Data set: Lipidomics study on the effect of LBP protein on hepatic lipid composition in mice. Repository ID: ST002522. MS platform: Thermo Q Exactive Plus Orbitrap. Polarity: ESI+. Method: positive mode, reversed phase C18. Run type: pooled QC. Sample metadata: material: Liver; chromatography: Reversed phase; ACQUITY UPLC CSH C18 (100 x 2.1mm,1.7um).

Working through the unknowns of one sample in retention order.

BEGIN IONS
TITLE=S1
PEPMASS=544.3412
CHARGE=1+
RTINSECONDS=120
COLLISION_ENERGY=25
86.097 14 C5H12N+
104.108 9 C5H14NO+
146.982 50 C2H5NaO4P+
184.074 100
339.290 25 C19H40NaO3+
361.272 3
485.265 60
526.333 2
544.339 40 C26H52NNaO7P+ (precursor)
END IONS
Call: Ion formula probably C26H52NNaO7P+. Likely class: Glycerophospholipids.

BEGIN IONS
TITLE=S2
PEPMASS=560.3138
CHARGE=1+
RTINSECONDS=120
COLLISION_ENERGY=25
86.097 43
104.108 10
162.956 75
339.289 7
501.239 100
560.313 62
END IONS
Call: Low-mass fragments fit 104.108 C5H14NO+, 86.097 C5H12N+.

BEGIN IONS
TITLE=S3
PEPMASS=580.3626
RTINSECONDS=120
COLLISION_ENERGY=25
86.097 7 C5H12N+
104.108 100 C5H14NO+
184.074 81 C5H15NO4P+
419.189 3
437.200 2
449.200 8
475.215 6
478.263 16
534.289 17
580.369 8 C28H55NO9P+ (precursor)
END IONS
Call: Likely formula C28H54NO9P ([M+H]+, ion C28H55NO9P+). Likely class: Glycerophospholipids. A better scan would help confirm this. The spectrum may be mixed.

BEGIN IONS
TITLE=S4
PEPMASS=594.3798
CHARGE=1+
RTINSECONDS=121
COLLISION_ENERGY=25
86.097 4
104.108 4 C5H14NO+
146.982 5
184.074 100 C5H15NO4P+
389.306 2
535.281 6
594.379 15 C29H57NO9P+ (precursor)
END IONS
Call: A weak lead: PC 21:1;O, C29H56NO9P, [M+H]+.

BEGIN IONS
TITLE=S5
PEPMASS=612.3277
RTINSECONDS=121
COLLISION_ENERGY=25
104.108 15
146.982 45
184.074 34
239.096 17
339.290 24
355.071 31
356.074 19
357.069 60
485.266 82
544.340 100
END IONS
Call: Low-mass fragments fit 104.108 C5H14NO+.

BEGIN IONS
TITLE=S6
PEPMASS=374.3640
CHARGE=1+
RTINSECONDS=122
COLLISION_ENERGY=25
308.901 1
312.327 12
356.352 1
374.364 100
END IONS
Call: Ion formula probably C22H48NO3+.

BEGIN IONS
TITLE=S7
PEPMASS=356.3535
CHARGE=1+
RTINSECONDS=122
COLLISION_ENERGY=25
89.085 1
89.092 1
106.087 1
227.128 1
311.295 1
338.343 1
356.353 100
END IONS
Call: Composition C22H46NO2+; not identified further. A better scan would help confirm this.

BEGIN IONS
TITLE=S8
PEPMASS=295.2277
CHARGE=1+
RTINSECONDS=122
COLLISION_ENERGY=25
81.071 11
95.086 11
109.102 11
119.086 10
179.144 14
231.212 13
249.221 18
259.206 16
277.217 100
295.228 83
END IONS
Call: Likely formula C18H30O3 ([M+H]+, ion C18H31O3+).

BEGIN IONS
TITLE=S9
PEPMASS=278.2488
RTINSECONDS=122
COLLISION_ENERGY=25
81.071 34 C6H9+
95.086 48 C7H11+
109.102 30 C8H13+
121.102 19 C9H13+
123.117 26 C9H15+
149.134 15 C11H17+
163.149 17 C12H19+
243.212 43
261.222 97
278.250 100 C18H32NO+ (precursor)
END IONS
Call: Composition C18H32NO+; not identified further.

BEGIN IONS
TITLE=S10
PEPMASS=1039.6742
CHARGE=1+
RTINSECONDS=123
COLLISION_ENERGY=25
86.097 16 C5H12N+
104.108 87 C5H14NO+
146.982 31
184.074 9 C5H15NO4P+
339.290 11
459.250 75
485.266 66
518.324 84
544.339 100
1039.675 15 C52H101N2O14P2+ (precursor)
END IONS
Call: Ion formula probably C52H101N2O14P2+. Likely class: Glycerophospholipids. This ion alone may not settle the call.

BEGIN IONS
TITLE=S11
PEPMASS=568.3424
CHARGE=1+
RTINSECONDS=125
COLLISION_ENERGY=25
86.097 6 C5H12N+
104.108 10 C5H14NO+
146.982 3
184.074 100 C5H15NO4P+
509.266 6
568.341 8 C30H51NO7P+ (precursor)
END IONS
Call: Probably LPC 22:6, C30H50NO7P, as [M+H]+.

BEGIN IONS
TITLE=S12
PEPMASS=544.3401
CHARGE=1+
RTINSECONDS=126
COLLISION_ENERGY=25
86.097 15 C5H12N+
104.108 51 C5H14NO+
146.982 40 C2H5NaO4P+
184.074 66
339.291 22 C19H40NaO3+
485.266 100
544.340 43 C26H52NNaO7P+ (precursor)
END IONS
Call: Composition C26H52NNaO7P+; not identified further. Likely class: Glycerophospholipids.

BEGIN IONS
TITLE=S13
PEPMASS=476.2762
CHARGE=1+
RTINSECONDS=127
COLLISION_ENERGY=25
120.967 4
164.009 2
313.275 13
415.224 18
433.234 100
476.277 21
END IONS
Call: A weak lead: LPE 16:0, C21H44NO7P, [M+Na]+.

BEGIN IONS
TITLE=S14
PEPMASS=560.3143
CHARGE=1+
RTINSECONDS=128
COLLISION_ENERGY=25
86.097 19 C5H12N+
104.108 100 C5H14NO+
162.956 20 C2H5KO4P+
339.292 2
440.189 3
499.176 21
501.240 67
514.225 3
560.313 46 C26H52KNO7P+ (precursor)
END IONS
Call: Probably LPC 18:1, C26H52NO7P, as [M+K]+.

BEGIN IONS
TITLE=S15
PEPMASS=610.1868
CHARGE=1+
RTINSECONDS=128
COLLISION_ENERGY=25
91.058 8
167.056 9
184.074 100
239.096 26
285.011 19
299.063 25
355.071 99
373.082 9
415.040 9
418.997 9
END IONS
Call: Reads as siloxane background ion.
